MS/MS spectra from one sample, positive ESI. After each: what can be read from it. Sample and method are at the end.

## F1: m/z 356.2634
83.0851 42 C6H11+ / 89.0593 999 C4H9O2+ / 101.0957 165 C6H13O+ / 107.0699 94 C4H11O3+ / 117.0903 39 / 133.0856 754 C6H13O3+ / 145.1219 406 C8H17O2+ / 151.0963 34 / 177.1117 224 C8H17O4+ / 189.1480 106 C10H21O3+ / 195.1227 40 C8H19O5+ / 239.1480 34 / 283.1743 112 C12H27O7+ (C4H11N lost) / 295.2095 35 / 339.2368 180 C16H35O7+ (NH3 lost)
Result: [M+NH4]+ of C16H34O7, probably CCCCOCCOCCOCCOCCOCCOCCO. Class: Organooxygen compounds. Elutes at 5.5 min.
Ranked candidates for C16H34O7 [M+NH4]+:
  CCCCOCCOCCOCCOCCOCCOCCO: 70%
  CC(C)COCCOCCOCCOCCOCCOCCO: 3%
  something else: 27%

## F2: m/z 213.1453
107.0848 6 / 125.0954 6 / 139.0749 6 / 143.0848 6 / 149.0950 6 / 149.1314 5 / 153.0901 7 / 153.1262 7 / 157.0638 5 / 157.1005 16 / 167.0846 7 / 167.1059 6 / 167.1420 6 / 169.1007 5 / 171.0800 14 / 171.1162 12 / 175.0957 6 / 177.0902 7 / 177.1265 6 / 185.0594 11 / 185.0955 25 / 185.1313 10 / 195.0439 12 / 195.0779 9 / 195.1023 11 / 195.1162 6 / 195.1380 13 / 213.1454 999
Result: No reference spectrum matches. Formula: undetermined. By mass alone: 139.0749 C8H11O2+. Elutes at 6.3 min.

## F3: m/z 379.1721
179.0692 17 C10H11O3+ / 181.0851 16 C10H13O3+ / 191.1059 18 C12H15O2+ / 193.0853 18 C11H13O3+ / 195.0633 15 / 207.0997 22 / 209.0787 20 / 221.0784 15 C10H14NaO4+ / 223.0942 22 / 235.0944 17 / 247.1298 23 C13H20NaO3+ / 249.1109 21 C14H17O4+ / 251.0894 17 / 261.1467 22 C16H21O3+ / 263.1256 22 / 265.1033 26 C12H18NaO5+ / 275.1629 19 C17H23O3+ / 279.1187 21 C13H20NaO5+ / 305.1406 21 / 317.1732 20 / 319.1521 58 C18H23O5+ (H5NaO2 lost) / 321.1668 16 C16H26NaO5+ (C2H2O2 lost) / 333.1673 50 / 335.1830 28 / 347.1451 30 C17H24NaO6+ (CH4O lost) / 361.1630 52 / 361.2004 42 / 379.1723 999 precursor
Result: Ion formula probably C18H28NaO7+. Elutes at 6.1 min.

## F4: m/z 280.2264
110.0963 48 C7H12N+ / 221.1149 26 / 222.1178 47 / 230.1907 28 / 244.1416 23 / 248.2002 762 C16H26NO+ (CH4O lost) / 262.1108 33 / 262.1472 75 / 262.1819 32 / 280.2261 999 precursor
Result: Ion formula probably C17H30NO2+. This scan alone may not settle the call. Elutes at 5.4 min.

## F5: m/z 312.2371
83.0850 41 C6H11+ / 89.0592 999 C4H9O2+ / 101.0956 193 C6H13O+ / 107.0698 77 C4H11O3+ / 117.0906 43 C6H13O2+ / 130.0857 31 / 133.0854 757 C6H13O3+ / 145.1217 388 C8H17O2+ / 151.0960 74 C6H15O4+ / 177.1115 194 / 189.1479 99 / 195.1219 46 C8H19O5+ / 239.1480 217 C10H23O6+ (C4H11N lost) / 251.1859 40 / 295.2103 375 C14H31O6+ (NH3 lost)
Result: [M+NH4]+ of C14H30O6, probably 2-[2-[2-[2-(2-butoxyethoxy)ethoxy]ethoxy]ethoxy]ethanol, CCCCOCCOCCOCCOCCOCCO. Class: Organooxygen compounds. Elutes at 5.3 min.
Ranked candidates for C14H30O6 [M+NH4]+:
  2-[2-[2-[2-(2-butoxyethoxy)ethoxy]ethoxy]ethoxy]ethanol, CCCCOCCOCCOCCOCCOCCO: 73%
  something else: 27%

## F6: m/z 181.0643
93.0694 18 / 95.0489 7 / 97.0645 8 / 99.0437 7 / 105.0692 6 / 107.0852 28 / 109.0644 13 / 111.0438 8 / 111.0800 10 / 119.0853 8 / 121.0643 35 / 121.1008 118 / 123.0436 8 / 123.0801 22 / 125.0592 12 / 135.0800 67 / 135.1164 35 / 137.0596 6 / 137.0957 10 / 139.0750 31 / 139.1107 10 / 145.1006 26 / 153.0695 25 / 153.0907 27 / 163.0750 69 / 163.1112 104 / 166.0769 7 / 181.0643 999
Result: Ion formula probably C13H9O+. May be an in-source fragment. Elutes at 5.4 min.

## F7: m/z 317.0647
302.0416 152 C15H10O7+• / 303.0450 22 / 317.0648 999 precursor
Result: Composition C16H13O7+; not identified further. Class: Flavonoids. Elutes at 5.8 min.

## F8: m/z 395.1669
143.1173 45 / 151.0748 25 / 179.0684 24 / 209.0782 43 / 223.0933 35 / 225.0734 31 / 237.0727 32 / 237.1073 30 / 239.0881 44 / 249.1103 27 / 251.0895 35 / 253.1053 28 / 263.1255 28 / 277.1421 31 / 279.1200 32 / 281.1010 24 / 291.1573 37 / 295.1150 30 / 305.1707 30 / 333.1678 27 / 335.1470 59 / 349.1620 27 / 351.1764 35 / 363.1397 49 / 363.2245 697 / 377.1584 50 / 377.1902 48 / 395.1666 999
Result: Ion formula probably C18H28NaO8+. This scan alone may not settle the call. Elutes at 5.5 min.

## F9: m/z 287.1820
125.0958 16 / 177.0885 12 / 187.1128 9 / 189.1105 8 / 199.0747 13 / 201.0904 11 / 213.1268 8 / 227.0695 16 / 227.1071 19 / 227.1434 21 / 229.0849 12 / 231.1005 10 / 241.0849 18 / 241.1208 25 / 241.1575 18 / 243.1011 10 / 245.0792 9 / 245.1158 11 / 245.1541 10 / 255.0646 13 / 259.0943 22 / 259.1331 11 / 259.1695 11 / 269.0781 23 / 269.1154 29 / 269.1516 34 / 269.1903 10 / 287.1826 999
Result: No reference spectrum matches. Formula: undetermined. Elutes at 5.4 min.

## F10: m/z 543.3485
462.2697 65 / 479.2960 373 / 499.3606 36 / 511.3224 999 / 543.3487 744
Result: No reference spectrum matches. Formula: undetermined. Precursor loses CH4O to 511.3224. Elutes at 5.9 min.

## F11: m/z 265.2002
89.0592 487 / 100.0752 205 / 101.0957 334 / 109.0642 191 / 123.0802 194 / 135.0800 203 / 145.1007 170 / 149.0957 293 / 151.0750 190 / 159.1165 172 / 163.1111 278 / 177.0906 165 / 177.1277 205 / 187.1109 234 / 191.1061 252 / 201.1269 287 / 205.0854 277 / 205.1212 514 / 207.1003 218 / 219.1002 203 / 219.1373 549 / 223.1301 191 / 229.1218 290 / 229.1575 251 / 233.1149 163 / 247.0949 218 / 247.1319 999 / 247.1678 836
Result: Composition C13H29O5+; not identified further. This scan alone may not settle the call. Elutes at 5.7 min.

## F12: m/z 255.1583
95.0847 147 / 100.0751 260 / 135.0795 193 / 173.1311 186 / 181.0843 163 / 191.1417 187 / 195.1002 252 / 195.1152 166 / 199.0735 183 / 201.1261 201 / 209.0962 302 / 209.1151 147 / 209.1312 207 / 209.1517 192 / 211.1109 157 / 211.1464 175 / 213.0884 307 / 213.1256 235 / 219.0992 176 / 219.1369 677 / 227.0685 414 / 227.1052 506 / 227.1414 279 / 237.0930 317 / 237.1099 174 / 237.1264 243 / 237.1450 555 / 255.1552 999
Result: Composition C14H23O4+; not identified further. This scan alone may not settle the call. Elutes at 6.1 min.

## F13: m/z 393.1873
123.0802 12 C8H11O+ / 137.0593 12 C8H9O2+ / 151.0748 12 C9H11O2+ / 195.0621 14 C8H12NaO4+ / 205.0842 14 C12H13O3+ / 207.0988 20 C10H16NaO3+ / 209.0781 17 C9H14NaO4+ / 221.0788 19 / 235.0942 12 / 249.1098 12 / 277.1412 12 / 289.1408 19 C15H22NaO4+ / 317.1354 13 C16H22NaO5+ (C3H8O2 lost) / 317.1713 11 C17H26NaO4+ (C2H4O3 lost) / 331.1874 18 C18H28NaO4+ (CH2O3 lost) / 333.1304 28 C16H22NaO6+ (C3H8O lost) / 333.1674 25 C19H25O5+ (H5NaO2 lost) / 335.1469 19 / 335.1838 12 C19H27O5+ (H3NaO2 lost) / 347.1458 12 C17H24NaO6+ (C2H6O lost) / 347.1840 18 / 349.1625 39 / 361.1244 24 / 361.1624 19 / 375.1402 19 / 375.1768 57 C19H28NaO6+ (H2O lost) / 375.2150 14 / 393.1877 999 precursor
Result: Ion formula probably C19H30NaO7+. Elutes at 5.4 min.

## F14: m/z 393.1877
193.0850 22 C11H13O3+ / 195.1010 15 C11H15O3+ / 207.1006 22 C12H15O3+ / 209.0782 27 C9H14NaO4+ / 211.0581 15 / 219.1011 14 C13H15O3+ / 223.0949 23 C12H15O4+ / 225.0737 23 / 235.0947 20 C13H15O4+ / 235.1315 14 C14H19O3+ / 249.1098 15 C12H18NaO4+ / 275.1617 41 / 277.1411 17 / 307.1531 15 C17H23O5+ (C2H7NaO2 lost) / 317.1727 14 C19H25O4+ (H5NaO3 lost) / 319.1876 20 C17H28NaO4+ (C2H2O3 lost) / 331.1880 26 / 333.1310 30 / 333.1680 50 C19H25O5+ (H5NaO2 lost) / 335.1469 15 / 335.1843 17 C19H27O5+ (H3NaO2 lost) / 347.1832 24 / 349.1607 24 C17H26NaO6+ (C2H4O lost) / 349.1996 30 / 361.1588 33 / 375.1784 42 / 375.2149 22 / 393.1886 999 precursor
Result: Ion formula probably C19H30NaO7+. Elutes at 6.1 min.

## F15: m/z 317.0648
302.0418 165 C15H10O7+• / 303.0452 27 / 317.0651 999 precursor
Result: Composition C16H13O7+; not identified further. Class: Flavonoids. Elutes at 5.8 min.

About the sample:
Source given for the study: environmental samples
Acquired on: LTQ Orbitrap Elite
This injection: setting: coastal air; method: LC-MS/MS positive mode, LTQ Orbitrap Elite; site: Imperial Beach; material: aerosol; latitude and longitude as deposited: 32.58 N, 117.13 W
Project: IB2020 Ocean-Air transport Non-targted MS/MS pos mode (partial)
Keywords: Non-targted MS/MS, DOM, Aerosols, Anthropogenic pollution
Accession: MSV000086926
